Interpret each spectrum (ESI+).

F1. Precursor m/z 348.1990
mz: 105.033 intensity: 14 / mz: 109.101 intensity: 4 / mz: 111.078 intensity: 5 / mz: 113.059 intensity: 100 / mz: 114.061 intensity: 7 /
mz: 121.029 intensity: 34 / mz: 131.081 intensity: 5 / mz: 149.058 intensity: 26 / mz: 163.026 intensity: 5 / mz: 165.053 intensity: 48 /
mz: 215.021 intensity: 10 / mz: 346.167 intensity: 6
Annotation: [M+NH4]+ of C16H26O7, probably Tetraethylene glycol dimethacrylate, C=C(C)C(=O)OCCOCCOCCOCCOC(=O)C(=C)C. Observed at 5.2 min.
Fragment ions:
105.033 C7H5O+
109.101 C8H13+
113.059 C6H9O2+ (*CCOC(=O)C(=C)C)
121.029 C7H5O2+
149.058 C9H9O2+
Possible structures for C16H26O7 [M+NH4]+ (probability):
Tetraethylene glycol dimethacrylate, C=C(C)C(=O)OCCOCCOCCOCCOC(=O)C(=C)C 0.75
something else 0.25

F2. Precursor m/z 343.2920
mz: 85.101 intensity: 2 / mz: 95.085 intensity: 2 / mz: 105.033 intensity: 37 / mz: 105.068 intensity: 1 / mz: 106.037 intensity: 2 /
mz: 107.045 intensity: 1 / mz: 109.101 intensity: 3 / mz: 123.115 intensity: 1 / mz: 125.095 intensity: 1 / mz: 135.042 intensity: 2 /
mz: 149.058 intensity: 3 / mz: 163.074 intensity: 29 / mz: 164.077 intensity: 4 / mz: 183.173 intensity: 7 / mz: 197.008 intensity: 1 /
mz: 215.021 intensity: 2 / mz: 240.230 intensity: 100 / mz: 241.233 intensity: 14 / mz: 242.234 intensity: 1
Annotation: The ion is C19H39N2O3+. This scan alone may not settle the call. Much of the strong signal is not assigned to this ion. Observed at 5.2 min.

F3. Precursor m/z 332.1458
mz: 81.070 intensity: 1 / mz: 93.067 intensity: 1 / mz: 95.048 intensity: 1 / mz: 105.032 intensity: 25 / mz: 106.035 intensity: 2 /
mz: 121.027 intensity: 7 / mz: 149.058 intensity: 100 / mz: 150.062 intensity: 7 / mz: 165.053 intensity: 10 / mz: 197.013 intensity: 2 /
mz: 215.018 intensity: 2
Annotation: Tentatively Diethylene glycol dibenzoate, O=C(OCCOCCOC(=O)c1ccccc1)c1ccccc1 or a related isomer (C18H18O5, [M+NH4]+). Observed at 5.2 min.
Fragment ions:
105.032 C7H5O+
121.027 C7H5O2+
149.058 C9H9O2+
165.053 C9H9O3+
Possible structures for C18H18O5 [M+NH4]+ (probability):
Diethylene glycol dibenzoate, O=C(OCCOCCOC(=O)c1ccccc1)c1ccccc1 0.35
something else 0.65

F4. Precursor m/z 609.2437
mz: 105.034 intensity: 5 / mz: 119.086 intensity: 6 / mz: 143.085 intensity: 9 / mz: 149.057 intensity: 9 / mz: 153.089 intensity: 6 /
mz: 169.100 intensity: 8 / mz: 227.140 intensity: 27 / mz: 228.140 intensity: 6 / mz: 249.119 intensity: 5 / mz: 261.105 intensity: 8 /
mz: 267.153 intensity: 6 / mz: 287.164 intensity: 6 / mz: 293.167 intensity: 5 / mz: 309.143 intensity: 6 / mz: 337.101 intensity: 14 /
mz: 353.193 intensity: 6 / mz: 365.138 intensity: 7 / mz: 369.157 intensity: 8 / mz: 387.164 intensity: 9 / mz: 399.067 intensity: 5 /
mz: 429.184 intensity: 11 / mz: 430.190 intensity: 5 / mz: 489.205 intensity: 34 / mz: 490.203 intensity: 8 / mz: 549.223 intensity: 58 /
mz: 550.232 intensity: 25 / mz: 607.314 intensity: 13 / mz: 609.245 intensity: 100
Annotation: Mass differences fit C2H4O2 to 549.223, C6H12O6 to 429.184. Observed at 5.3 min.

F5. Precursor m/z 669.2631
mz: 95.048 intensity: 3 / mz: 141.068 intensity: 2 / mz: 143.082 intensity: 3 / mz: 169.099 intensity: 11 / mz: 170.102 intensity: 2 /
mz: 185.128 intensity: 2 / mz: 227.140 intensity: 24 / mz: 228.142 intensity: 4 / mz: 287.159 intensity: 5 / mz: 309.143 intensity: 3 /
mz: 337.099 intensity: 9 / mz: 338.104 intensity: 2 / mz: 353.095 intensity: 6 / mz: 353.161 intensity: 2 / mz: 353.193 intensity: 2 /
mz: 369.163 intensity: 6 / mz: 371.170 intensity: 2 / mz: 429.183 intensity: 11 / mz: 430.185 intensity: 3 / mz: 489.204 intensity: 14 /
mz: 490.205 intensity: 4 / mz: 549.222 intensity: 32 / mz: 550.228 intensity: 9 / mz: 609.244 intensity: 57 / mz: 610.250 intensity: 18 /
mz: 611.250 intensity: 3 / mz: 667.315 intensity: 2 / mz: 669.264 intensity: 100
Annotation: Mass differences fit C2H4O2 to 609.244, C6H12O6 to 489.204. Observed at 5.3 min.

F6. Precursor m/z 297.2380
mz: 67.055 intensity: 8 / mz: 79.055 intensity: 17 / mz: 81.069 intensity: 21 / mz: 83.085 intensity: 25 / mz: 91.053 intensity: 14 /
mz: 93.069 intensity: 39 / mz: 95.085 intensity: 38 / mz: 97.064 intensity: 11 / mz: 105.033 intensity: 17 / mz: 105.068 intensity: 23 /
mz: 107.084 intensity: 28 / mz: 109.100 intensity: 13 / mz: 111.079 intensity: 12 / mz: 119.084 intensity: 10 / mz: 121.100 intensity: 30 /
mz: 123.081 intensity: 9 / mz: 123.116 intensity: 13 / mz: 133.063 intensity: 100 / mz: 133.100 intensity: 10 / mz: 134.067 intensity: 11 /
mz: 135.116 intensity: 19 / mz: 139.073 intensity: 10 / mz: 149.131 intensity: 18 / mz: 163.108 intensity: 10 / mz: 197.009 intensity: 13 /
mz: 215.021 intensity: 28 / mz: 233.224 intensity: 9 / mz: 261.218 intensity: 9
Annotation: Fragments with one fitting formula: 83.085 C6H11+, 67.055 C5H7+. Observed at 5.5 min.

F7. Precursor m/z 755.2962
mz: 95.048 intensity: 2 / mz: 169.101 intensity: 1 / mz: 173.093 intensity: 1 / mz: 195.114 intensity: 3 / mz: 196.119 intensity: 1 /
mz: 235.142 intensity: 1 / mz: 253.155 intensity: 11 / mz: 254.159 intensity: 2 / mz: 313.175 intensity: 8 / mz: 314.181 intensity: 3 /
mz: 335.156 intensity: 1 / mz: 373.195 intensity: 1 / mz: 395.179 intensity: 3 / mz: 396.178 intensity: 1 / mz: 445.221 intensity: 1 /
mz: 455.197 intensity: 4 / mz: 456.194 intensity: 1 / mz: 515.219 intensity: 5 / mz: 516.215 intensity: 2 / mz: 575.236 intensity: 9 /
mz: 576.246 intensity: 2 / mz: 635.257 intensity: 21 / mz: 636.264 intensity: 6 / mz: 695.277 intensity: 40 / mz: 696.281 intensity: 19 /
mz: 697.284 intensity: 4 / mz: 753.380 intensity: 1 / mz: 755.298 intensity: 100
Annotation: Mass differences fit C2H4O2 to 695.277, C6H12O6 to 575.236. Observed at 5.5 min.

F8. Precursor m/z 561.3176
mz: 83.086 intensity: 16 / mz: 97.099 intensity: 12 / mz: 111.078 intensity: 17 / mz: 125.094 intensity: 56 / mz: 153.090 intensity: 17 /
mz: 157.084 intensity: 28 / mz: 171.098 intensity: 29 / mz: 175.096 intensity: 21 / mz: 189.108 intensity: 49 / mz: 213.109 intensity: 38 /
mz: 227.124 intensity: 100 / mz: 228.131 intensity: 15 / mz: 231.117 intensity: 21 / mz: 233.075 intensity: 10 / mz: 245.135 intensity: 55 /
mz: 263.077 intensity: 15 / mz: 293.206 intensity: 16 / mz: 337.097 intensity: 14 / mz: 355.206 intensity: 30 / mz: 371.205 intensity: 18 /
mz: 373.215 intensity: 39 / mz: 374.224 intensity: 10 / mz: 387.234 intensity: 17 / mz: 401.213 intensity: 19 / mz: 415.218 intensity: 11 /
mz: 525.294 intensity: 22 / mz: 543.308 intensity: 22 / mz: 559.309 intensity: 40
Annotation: Mass differences fit H2O to 543.308, 2 H2O to 525.294. Fragments with one fitting formula: 83.086 C6H11+. Observed at 5.6 min.

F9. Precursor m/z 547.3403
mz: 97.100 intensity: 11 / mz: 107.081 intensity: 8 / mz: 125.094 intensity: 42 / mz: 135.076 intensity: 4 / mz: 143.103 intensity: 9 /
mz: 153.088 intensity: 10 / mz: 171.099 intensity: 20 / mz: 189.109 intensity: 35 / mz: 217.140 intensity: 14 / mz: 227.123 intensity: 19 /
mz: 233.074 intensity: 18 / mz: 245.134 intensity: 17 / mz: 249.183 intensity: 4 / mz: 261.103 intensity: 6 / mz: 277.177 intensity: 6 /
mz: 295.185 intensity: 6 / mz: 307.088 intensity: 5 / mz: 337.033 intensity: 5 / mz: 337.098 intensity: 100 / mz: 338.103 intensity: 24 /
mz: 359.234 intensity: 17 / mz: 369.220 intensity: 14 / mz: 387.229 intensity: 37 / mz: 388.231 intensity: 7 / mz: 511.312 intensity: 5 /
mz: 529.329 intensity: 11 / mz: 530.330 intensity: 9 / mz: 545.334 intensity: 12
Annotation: Mass differences fit H2O to 529.329. Fragments with one fitting formula: 97.100 C7H13+. Observed at 5.6 min.

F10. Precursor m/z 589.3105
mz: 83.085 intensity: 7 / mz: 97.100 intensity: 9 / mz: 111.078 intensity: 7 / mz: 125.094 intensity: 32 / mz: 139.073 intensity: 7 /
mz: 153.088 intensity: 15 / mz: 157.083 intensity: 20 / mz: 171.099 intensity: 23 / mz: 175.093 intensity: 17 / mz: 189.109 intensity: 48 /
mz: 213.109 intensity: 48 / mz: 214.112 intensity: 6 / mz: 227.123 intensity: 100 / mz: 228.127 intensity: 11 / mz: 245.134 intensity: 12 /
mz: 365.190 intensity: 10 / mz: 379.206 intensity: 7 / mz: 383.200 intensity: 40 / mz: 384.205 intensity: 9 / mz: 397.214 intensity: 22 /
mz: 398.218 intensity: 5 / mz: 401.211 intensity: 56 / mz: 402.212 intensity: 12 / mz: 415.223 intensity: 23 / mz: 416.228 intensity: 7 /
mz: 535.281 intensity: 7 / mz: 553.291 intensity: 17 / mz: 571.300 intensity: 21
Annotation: Mass differences fit H2O to 571.300, 2 H2O to 553.291. Fragments with one fitting formula: 97.100 C7H13+, 83.085 C6H11+. Observed at 5.6 min.

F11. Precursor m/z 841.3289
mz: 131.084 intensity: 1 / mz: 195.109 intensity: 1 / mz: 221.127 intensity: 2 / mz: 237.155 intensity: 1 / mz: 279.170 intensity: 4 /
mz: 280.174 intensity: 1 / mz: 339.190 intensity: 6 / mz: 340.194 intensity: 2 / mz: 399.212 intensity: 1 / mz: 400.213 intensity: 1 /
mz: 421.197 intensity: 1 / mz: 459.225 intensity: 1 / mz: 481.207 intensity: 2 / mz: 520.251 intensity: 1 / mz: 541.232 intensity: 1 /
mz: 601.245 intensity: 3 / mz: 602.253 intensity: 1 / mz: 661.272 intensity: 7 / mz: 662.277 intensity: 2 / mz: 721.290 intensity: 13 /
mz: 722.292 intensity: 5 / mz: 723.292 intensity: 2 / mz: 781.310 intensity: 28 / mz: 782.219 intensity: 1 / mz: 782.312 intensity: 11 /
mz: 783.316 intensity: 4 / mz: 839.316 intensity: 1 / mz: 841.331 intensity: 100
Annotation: Mass differences fit C2H4O2 to 781.310, C6H12O6 to 661.272. Observed at 5.7 min.

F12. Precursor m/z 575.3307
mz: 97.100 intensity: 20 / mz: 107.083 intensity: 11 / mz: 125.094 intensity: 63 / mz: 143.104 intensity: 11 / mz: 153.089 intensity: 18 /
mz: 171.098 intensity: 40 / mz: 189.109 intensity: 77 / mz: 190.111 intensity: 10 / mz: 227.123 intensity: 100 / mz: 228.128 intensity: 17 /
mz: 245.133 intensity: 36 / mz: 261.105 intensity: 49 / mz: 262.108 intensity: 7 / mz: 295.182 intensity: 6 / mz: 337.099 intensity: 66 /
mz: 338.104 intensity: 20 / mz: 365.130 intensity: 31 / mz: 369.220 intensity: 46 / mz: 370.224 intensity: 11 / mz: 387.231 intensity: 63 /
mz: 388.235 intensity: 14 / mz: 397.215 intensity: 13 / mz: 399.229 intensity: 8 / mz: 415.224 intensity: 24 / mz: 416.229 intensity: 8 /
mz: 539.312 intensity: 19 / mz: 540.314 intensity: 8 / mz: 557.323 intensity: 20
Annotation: Mass differences fit H2O to 557.323, 2 H2O to 539.312. Fragments with one fitting formula: 97.100 C7H13+. Observed at 5.7 min.

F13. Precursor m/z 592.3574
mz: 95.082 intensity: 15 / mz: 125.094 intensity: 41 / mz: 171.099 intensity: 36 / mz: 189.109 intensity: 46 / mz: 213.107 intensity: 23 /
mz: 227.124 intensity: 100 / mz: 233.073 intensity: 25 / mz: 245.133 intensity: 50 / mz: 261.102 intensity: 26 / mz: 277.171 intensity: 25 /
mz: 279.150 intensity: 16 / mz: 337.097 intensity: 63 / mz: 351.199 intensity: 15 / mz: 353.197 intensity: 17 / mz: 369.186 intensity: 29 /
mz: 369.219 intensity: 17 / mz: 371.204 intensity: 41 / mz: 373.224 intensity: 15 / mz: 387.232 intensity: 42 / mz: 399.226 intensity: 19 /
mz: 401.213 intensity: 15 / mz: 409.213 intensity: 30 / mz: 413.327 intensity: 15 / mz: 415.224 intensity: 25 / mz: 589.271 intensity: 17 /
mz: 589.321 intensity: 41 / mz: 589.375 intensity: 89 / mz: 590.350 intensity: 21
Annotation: Unassigned. Observed at 5.8 min.

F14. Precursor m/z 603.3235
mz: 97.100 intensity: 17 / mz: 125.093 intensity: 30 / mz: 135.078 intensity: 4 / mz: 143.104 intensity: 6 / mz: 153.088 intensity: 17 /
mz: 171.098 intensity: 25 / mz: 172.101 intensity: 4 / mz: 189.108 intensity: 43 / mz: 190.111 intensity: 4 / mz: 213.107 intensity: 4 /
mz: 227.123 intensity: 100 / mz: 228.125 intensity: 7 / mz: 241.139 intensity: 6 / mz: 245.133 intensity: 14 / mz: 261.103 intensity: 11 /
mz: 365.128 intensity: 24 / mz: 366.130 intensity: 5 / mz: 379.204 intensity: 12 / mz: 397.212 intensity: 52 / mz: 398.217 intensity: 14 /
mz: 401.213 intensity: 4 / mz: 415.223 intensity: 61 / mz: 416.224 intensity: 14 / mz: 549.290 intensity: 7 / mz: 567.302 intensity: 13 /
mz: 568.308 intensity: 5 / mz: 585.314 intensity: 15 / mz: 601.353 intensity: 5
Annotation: Mass differences fit H2O to 585.314, 2 H2O to 567.302. Fragments with one fitting formula: 97.100 C7H13+. Observed at 5.8 min.

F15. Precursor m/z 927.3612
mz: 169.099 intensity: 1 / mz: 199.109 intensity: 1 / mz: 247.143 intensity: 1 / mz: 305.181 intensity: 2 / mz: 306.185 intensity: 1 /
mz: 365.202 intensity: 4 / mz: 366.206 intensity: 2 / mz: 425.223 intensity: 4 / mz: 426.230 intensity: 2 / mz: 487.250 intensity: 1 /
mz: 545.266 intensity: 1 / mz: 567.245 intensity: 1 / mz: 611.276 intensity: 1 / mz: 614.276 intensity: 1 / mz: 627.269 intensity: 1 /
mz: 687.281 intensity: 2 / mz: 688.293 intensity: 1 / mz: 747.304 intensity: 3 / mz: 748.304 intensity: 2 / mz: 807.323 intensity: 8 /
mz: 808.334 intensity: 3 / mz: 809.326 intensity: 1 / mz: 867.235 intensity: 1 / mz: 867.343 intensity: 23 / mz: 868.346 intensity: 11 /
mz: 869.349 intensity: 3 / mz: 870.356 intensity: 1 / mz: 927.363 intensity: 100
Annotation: Mass differences fit C2H4O2 to 867.343, C6H12O6 to 747.304. Observed at 5.9 min.

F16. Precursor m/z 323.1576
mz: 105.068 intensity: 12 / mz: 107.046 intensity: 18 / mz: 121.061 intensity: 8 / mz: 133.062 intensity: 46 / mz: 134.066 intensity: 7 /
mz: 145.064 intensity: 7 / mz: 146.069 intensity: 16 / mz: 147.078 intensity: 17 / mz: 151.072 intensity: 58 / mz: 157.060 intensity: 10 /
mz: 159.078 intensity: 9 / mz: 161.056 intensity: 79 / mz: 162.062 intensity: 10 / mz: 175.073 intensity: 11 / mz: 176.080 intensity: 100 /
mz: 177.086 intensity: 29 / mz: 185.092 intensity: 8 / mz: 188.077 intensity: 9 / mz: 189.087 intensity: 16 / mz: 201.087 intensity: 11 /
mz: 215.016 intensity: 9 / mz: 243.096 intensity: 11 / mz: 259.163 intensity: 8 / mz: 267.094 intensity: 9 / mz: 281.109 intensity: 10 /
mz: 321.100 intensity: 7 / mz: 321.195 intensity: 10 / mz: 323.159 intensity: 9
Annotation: Best ion formula, uncertain: C16H23N2O5+. This spectrum alone may not be enough to confirm it. Observed at 5.9 min.
Fragment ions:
105.068 C8H9+
107.046 C2H7N2O3+
121.061 C3H9N2O3+
133.062 C4H9N2O3+
145.064 C10H9O+
147.078 C5H11N2O3+
151.072 C4H11N2O4+
157.060 C6H9N2O3+
159.078 C6H11N2O3+
161.056 C5H9N2O4+
175.073 C6H11N2O4+
185.092 C8H13N2O3+
189.087 C7H13N2O4+
201.087 C8H13N2O4+
243.096 C10H15N2O5+ (C6H8 lost)
323.159 C16H23N2O5+ precursor

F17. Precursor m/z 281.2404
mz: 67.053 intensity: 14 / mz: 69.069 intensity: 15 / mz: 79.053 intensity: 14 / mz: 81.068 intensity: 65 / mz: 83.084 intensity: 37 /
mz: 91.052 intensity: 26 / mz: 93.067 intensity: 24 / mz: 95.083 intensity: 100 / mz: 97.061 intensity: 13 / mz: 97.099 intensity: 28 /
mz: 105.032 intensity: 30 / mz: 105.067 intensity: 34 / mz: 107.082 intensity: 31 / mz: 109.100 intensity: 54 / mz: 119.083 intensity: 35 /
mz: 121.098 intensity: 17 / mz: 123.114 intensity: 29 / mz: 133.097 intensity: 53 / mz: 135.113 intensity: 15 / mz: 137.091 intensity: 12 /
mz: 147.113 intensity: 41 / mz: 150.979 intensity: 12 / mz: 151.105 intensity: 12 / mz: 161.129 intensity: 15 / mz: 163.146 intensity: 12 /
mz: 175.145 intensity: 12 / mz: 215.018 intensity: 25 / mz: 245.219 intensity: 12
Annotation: Mass differences fit 2 H2O to 245.219. Fragments with one fitting formula: 69.069 C5H9+. Observed at 6.1 min.

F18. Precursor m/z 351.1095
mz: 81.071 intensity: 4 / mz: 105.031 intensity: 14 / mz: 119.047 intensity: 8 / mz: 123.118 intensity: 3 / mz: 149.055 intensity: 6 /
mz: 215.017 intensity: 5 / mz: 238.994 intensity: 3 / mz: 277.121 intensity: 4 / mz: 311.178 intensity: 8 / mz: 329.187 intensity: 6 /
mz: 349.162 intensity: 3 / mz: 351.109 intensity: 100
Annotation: Fragments with one fitting formula: 123.118 C9H15+, 81.071 C6H9+. Observed at 6.4 min.

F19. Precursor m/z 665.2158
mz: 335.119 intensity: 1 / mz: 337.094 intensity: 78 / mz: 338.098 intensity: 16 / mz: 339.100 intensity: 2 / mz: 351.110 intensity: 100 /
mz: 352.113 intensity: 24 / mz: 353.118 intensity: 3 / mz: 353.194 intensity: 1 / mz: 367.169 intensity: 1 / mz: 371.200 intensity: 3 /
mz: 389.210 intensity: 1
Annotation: Ranked ion formulas (unconfirmed): C42H33O8+ (score 0.18, explains 97%). Observed at 6.4 min.

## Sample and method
Organism: Homo sapiens
Instrument: maXis
Preparation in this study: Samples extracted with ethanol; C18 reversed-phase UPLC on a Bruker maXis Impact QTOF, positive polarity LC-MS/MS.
Clinical group: healthy late preterm infant
Material: oral cavity swab
Method: C18 RP-UPLC maXis Impact positive mode
Keywords: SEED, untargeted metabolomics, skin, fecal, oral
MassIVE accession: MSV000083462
